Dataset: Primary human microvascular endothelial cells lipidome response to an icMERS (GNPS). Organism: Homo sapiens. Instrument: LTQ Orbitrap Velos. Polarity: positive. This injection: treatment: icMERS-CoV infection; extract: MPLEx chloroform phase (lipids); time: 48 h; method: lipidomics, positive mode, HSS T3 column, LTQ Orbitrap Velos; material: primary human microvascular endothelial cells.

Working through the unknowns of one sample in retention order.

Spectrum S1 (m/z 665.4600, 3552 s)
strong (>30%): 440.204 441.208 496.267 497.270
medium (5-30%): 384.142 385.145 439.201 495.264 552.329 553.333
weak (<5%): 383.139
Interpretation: Unknown.

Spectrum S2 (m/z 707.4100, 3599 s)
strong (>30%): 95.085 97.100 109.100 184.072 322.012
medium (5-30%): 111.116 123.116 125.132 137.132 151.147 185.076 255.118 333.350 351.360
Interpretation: Low-mass fragments fit 151.147 C11H19+, 137.132 C10H17+, 125.132 C9H17+, 123.116 C9H15+, 111.116 C8H15+, 109.100 C8H13+, 97.100 C7H13+, 95.085 C7H11+.

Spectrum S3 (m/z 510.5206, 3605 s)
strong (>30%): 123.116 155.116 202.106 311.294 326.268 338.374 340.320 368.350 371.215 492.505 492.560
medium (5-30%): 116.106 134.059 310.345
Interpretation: Low-mass fragments fit 123.116 C9H15+.

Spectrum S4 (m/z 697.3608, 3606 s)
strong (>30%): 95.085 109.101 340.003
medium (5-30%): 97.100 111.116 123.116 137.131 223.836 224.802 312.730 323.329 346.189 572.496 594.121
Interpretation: Low-mass fragments fit 137.131 C10H17+, 123.116 C9H15+, 111.116 C8H15+, 109.101 C8H13+, 97.100 C7H13+, 95.085 C7H11+.

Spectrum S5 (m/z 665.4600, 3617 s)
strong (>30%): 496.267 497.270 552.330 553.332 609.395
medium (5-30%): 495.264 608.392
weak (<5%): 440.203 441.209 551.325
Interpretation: No annotation.

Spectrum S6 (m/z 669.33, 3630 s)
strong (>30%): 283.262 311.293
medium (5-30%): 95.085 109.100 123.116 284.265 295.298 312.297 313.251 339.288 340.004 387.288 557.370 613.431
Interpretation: Low-mass fragments fit 123.116 C9H15+, 109.100 C8H13+, 95.085 C7H11+.

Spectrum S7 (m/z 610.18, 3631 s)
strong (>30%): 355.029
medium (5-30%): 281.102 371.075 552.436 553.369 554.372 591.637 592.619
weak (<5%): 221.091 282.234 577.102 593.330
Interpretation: Reads as siloxane background ion. This scan alone may not settle the call.

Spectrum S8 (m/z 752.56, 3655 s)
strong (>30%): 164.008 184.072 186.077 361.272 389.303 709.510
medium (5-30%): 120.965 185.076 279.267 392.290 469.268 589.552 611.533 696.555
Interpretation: Unknown.

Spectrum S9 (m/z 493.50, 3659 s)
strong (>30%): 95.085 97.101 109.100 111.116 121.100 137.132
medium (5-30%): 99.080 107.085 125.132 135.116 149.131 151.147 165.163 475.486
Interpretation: Low-mass fragments fit 165.163 C12H21+, 151.147 C11H19+, 149.131 C11H17+, 137.132 C10H17+, 135.116 C10H15+, 125.132 C9H17+, 121.100 C9H13+, 111.116 C8H15+, 109.100 C8H13+, 107.085 C8H11+, 97.101 C7H13+, 95.085 C7H11+.

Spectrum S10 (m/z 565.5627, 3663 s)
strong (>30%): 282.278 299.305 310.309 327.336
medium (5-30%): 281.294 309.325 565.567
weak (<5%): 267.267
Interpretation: Not annotated.

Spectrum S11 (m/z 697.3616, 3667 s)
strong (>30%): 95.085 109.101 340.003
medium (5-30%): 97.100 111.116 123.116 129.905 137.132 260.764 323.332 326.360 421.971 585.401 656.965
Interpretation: Low-mass fragments fit 137.132 C10H17+, 123.116 C9H15+, 111.116 C8H15+, 109.101 C8H13+, 97.100 C7H13+, 95.085 C7H11+.

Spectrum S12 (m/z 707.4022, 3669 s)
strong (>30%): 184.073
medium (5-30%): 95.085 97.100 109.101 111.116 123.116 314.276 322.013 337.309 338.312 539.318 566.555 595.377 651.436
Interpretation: Low-mass fragments fit 123.116 C9H15+, 111.116 C8H15+, 109.101 C8H13+, 97.100 C7H13+, 95.085 C7H11+.

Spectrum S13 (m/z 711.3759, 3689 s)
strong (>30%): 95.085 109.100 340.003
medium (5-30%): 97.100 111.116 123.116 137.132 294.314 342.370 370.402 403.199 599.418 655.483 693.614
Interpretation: Low-mass fragments fit 137.132 C10H17+, 123.116 C9H15+, 111.116 C8H15+, 109.100 C8H13+, 97.100 C7H13+, 95.085 C7H11+.

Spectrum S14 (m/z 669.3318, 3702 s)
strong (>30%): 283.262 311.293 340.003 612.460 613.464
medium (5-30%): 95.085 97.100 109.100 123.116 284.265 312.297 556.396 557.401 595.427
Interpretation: Low-mass fragments fit 123.116 C9H15+, 109.100 C8H13+, 97.100 C7H13+, 95.085 C7H11+.

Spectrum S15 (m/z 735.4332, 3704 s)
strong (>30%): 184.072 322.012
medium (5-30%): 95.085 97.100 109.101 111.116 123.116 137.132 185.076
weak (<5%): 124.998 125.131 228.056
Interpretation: Low-mass fragments fit 137.132 C10H17+, 123.116 C9H15+, 111.116 C8H15+, 109.101 C8H13+, 97.100 C7H13+, 95.085 C7H11+.

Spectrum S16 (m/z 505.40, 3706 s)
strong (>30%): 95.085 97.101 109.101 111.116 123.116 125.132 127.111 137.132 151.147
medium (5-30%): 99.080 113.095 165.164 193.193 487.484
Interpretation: Low-mass fragments fit 165.164 C12H21+, 151.147 C11H19+, 137.132 C10H17+, 125.132 C9H17+, 123.116 C9H15+, 111.116 C8H15+, 109.101 C8H13+, 99.080 C6H11O+, 97.101 C7H13+, 95.085 C7H11+.

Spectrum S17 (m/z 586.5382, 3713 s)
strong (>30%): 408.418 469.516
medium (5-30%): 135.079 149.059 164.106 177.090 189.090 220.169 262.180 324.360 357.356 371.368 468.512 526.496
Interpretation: Not annotated.

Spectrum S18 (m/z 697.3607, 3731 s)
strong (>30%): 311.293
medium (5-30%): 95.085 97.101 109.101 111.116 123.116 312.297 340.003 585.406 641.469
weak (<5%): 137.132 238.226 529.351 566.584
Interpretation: Low-mass fragments fit 123.116 C9H15+, 111.116 C8H15+, 109.101 C8H13+, 97.101 C7H13+, 95.085 C7H11+.

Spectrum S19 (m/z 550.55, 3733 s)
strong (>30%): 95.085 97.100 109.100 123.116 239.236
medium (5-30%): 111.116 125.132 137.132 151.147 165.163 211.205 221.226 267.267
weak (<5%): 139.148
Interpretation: Low-mass fragments fit 165.163 C12H21+, 151.147 C11H19+, 137.132 C10H17+, 125.132 C9H17+, 123.116 C9H15+, 111.116 C8H15+, 109.100 C8H13+, 97.100 C7H13+, 95.085 C7H11+.

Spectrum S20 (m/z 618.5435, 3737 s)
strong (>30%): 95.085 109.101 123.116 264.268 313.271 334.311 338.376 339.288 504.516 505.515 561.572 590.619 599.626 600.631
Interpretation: Low-mass fragments fit 123.116 C9H15+, 109.101 C8H13+, 95.085 C7H11+.

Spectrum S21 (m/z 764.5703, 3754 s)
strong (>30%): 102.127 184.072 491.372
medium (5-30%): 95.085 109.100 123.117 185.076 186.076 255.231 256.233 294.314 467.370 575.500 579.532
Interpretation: Low-mass fragments fit 123.117 C9H15+, 109.100 C8H13+, 102.127 C6H16N+, 95.085 C7H11+.

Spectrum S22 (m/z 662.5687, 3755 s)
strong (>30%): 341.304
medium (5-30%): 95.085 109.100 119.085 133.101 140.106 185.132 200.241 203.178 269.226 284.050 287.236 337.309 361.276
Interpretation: Low-mass fragments fit 133.101 C10H13+, 119.085 C9H11+, 109.100 C8H13+, 95.085 C7H11+.

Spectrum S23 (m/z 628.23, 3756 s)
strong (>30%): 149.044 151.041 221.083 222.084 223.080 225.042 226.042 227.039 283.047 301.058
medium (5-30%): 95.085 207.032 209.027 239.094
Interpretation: Low-mass fragments fit 95.085 C7H11+.

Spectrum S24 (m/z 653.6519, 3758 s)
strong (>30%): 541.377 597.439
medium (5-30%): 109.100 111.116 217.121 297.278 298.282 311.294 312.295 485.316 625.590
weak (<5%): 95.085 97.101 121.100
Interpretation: Low-mass fragments fit 111.116 C8H15+, 109.100 C8H13+.

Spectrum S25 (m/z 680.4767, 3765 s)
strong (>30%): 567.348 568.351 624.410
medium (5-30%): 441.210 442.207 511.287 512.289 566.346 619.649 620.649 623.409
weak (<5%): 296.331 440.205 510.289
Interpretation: Unknown.

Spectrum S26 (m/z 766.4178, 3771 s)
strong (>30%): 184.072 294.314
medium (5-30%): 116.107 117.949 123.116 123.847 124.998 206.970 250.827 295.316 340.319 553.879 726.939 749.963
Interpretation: Low-mass fragments fit 123.116 C9H15+, 116.107 C6H14NO+.

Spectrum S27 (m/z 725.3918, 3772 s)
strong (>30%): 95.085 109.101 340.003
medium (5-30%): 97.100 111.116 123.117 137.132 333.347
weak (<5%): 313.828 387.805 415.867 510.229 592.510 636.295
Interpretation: Low-mass fragments fit 137.132 C10H17+, 123.117 C9H15+, 111.116 C8H15+, 109.101 C8H13+, 97.100 C7H13+, 95.085 C7H11+.

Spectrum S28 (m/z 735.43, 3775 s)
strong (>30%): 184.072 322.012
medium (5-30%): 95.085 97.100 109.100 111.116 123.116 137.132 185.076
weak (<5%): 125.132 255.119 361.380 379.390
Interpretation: Low-mass fragments fit 137.132 C10H17+, 123.116 C9H15+, 111.116 C8H15+, 109.100 C8H13+, 97.100 C7H13+, 95.085 C7H11+.

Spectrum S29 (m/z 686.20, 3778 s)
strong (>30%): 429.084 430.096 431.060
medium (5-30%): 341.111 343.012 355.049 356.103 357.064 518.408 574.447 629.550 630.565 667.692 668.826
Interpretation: Reads as siloxane background ion. This scan alone may not settle the call.
